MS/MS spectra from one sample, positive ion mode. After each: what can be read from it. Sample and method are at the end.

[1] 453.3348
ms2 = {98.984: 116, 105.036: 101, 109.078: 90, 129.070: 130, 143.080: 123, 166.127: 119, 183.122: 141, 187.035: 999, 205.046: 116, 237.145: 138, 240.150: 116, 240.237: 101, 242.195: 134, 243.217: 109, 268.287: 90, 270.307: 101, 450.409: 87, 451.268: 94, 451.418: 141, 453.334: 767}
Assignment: Ion formula probably C30H45O3+. A better scan would help confirm this. Some main peaks are unassigned, so the spectrum may be mixed. tR 497 s.

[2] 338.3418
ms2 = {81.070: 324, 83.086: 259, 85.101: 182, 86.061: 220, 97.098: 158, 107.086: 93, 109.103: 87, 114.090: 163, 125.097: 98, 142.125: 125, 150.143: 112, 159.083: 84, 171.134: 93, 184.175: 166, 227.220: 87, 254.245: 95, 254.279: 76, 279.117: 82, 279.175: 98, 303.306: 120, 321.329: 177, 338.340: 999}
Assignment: Ion C22H44NO+, likely [M+H]+ of C22H43NO; structure open. tR 492 s.

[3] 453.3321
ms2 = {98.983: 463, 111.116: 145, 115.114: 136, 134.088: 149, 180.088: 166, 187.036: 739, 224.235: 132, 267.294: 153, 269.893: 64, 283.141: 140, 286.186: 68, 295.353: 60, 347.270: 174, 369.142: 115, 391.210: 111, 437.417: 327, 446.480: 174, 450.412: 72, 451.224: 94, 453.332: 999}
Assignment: Ion formula probably C28H46NaO3+. Another ion of the same compound would help confirm this. tR 480 s.

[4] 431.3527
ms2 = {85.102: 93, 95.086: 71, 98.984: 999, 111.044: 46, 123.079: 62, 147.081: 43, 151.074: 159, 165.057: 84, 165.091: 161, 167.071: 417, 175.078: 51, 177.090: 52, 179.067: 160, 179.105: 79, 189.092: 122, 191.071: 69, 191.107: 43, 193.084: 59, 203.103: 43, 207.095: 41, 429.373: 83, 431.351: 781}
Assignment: Ion formula probably C28H47O3+. A better scan would help confirm this. tR 491 s.

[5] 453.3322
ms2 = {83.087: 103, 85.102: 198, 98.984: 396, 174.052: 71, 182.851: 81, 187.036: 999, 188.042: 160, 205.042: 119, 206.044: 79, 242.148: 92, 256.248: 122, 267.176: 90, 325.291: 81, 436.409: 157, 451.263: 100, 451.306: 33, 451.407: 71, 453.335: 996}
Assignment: Ion formula probably C28H46NaO3+. Another ion of the same compound would help confirm this. tR 491 s.
Annotated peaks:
  85.102 = C6H13+
  187.036 = C9H8NaO3+
  453.335 = C28H46NaO3+ precursor

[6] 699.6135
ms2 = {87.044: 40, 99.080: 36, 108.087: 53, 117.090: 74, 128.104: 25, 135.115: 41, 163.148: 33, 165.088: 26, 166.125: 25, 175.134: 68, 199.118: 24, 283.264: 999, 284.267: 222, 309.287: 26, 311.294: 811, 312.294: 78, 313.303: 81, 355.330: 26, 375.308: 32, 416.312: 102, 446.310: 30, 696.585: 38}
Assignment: Tentatively CCCCCCCCCCCCCCCCCC(=O)OCCOCCOCCOCCOC(=O)CCCCCCCCCCCCCCC or a related isomer (C42H82O7, [M+H]+). tR 509 s.
Annotated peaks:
  87.044 = C4H7O2+
  117.090 = C6H13O2+
  283.264 = C18H35O2+
  311.294 = C20H39O2+
Ranked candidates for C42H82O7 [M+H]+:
  0.61 CCCCCCCCCCCCCCCCCC(=O)OCCOCCOCCOCCOC(=O)CCCCCCCCCCCCCCC
  0.39 none of these

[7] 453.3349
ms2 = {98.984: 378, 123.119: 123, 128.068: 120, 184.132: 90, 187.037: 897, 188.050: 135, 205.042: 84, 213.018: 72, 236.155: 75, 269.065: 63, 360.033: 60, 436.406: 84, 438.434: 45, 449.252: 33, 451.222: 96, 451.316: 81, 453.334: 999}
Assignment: Ion formula probably C30H45O3+. A better scan would help confirm this. Some main peaks are unassigned, so the spectrum may be mixed. tR 488 s.

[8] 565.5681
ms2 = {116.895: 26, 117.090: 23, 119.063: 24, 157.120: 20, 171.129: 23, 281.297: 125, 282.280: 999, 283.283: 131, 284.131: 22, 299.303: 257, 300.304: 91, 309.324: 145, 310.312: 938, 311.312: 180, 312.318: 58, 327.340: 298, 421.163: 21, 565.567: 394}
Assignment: Ion formula probably C36H73N2O2+. A better scan would help confirm this. tR 523 s.

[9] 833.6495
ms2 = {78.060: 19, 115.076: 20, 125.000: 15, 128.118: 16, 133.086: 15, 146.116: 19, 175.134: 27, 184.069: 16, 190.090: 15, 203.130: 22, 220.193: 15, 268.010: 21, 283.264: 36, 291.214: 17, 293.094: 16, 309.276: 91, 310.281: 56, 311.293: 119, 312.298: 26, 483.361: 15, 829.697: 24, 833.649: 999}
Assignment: Unassigned. tR 492 s.

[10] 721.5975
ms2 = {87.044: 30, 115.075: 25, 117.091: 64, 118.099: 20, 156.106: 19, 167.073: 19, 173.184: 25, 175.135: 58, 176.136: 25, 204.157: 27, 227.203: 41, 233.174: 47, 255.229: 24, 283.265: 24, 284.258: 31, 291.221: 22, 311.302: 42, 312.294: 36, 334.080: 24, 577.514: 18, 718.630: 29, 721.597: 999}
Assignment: Ion formula C42H82NaO7+; adduct and structure open. Another ion of the same compound would help confirm this. tR 507 s.

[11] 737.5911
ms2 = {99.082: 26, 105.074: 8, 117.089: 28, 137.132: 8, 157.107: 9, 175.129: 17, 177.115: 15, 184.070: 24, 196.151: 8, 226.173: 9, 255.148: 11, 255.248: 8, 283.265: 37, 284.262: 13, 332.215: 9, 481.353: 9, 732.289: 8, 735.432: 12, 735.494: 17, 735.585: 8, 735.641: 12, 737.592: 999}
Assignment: Not annotated. tR 510 s.

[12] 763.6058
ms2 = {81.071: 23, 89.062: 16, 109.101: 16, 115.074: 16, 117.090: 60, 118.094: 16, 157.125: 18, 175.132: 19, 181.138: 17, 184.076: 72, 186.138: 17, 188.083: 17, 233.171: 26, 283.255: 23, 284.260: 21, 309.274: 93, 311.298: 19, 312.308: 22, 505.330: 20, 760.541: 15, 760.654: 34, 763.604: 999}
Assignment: No annotation. tR 518 s.

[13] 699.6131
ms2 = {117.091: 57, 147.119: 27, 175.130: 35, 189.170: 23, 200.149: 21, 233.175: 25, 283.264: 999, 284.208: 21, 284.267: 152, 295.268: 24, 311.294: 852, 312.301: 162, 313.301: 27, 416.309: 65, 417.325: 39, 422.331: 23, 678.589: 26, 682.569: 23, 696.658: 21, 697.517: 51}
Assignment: Tentatively CCCCCCCCCCCCCCCCCC(=O)OCCOCCOCCOCCOC(=O)CCCCCCCCCCCCCCC or a related isomer (C42H82O7, [M+H]+). tR 512 s.
Annotated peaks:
  117.091 = C6H13O2+
  283.264 = C18H35O2+
  311.294 = C20H39O2+
Ranked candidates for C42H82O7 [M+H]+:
  0.62 CCCCCCCCCCCCCCCCCC(=O)OCCOCCOCCOCCOC(=O)CCCCCCCCCCCCCCC
  0.38 none of these

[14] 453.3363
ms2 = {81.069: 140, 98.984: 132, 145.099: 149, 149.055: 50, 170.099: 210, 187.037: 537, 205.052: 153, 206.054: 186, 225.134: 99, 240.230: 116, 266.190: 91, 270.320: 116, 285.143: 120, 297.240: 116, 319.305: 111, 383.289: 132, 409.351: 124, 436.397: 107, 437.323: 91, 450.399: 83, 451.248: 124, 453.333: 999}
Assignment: Ion formula probably C30H45O3+. Some main peaks are unassigned, so the spectrum may be mixed. tR 484 s.

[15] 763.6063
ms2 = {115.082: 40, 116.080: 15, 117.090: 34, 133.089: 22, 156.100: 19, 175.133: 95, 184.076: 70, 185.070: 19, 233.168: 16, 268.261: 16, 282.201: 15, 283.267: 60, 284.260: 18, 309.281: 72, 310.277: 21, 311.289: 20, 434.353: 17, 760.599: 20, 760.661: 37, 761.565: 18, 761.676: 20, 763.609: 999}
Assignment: No annotation. tR 517 s.

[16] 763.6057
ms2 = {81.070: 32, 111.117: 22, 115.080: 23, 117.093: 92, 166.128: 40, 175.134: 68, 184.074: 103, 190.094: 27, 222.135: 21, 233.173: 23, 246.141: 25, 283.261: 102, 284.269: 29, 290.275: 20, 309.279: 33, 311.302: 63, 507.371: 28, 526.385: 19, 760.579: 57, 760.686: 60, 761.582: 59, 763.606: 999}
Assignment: No annotation. tR 515 s.

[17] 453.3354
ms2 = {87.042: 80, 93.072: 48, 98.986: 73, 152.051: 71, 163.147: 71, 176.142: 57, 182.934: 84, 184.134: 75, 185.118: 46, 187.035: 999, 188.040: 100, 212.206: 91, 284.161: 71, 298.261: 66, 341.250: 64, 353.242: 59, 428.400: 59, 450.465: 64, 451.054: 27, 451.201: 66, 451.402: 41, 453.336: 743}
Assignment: Reads as siloxane background ion. A better scan would help confirm this. tR 478 s.

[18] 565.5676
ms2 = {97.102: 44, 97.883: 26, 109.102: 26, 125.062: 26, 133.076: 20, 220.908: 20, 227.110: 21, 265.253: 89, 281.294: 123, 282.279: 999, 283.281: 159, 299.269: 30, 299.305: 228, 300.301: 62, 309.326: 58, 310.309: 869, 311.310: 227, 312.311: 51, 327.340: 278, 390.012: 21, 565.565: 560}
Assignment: [M+H]+ of C36H72N2O2; probably N-[2-(hexadecanoylamino)ethyl]octadecanamide, CCCCCCCCCCCCCCCCCC(=O)NCCNC(=O)CCCCCCCCCCCCCCC or a near isomer. tR 522 s.
Annotated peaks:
  265.253 = C18H33O+
  281.294 = C18H37N2+
  282.279 = C18H36NO+
  299.305 = C18H39N2O+
  309.326 = C20H41N2+
  310.309 = C20H40NO+
  565.565 = C36H73N2O2+ precursor
Ranked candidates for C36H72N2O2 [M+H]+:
  0.72 N-[2-(hexadecanoylamino)ethyl]octadecanamide, CCCCCCCCCCCCCCCCCC(=O)NCCNC(=O)CCCCCCCCCCCCCCC
  0.28 none of these

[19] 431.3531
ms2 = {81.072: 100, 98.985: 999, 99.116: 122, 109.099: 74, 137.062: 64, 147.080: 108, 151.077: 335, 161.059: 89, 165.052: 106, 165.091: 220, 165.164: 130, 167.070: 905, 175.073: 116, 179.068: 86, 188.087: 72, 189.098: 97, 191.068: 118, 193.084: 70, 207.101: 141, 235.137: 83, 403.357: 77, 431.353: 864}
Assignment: Ion formula probably C28H47O3+. A better scan would help confirm this. tR 490 s.

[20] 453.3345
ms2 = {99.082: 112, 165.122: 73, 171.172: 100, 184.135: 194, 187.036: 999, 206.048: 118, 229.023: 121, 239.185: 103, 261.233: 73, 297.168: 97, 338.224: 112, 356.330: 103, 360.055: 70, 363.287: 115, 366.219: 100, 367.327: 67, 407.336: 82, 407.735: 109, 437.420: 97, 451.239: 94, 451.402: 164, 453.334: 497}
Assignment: Ion formula probably C30H45O3+. A better scan would help confirm this. Some main peaks are unassigned, so the spectrum may be mixed. tR 496 s.

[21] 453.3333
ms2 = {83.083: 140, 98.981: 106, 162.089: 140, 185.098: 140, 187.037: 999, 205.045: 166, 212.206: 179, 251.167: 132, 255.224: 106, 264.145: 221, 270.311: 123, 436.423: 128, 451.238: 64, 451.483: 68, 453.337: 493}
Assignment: Ion formula probably C30H45O3+. A better scan would help confirm this. Some main peaks are unassigned, so the spectrum may be mixed. tR 501 s.

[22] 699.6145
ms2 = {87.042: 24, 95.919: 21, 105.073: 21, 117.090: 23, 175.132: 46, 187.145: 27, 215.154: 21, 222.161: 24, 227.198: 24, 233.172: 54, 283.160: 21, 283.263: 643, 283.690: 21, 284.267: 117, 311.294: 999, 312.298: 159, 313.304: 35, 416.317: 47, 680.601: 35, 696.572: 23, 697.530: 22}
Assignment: Tentatively CCCCCCCCCCCCCCCCCC(=O)OCCOCCOCCOCCOC(=O)CCCCCCCCCCCCCCC or a related isomer (C42H82O7, [M+H]+). tR 513 s.
Annotated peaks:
  175.132 = C9H19O3+
  283.263 = C18H35O2+
  311.294 = C20H39O2+
Ranked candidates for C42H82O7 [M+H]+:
  0.61 CCCCCCCCCCCCCCCCCC(=O)OCCOCCOCCOCCOC(=O)CCCCCCCCCCCCCCC
  0.39 none of these

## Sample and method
Acquired on: maXis
Study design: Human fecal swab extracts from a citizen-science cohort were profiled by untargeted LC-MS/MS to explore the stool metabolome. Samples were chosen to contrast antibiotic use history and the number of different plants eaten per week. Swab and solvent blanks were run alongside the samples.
Run type: blank
Data set: AMG 500 09202016
MassIVE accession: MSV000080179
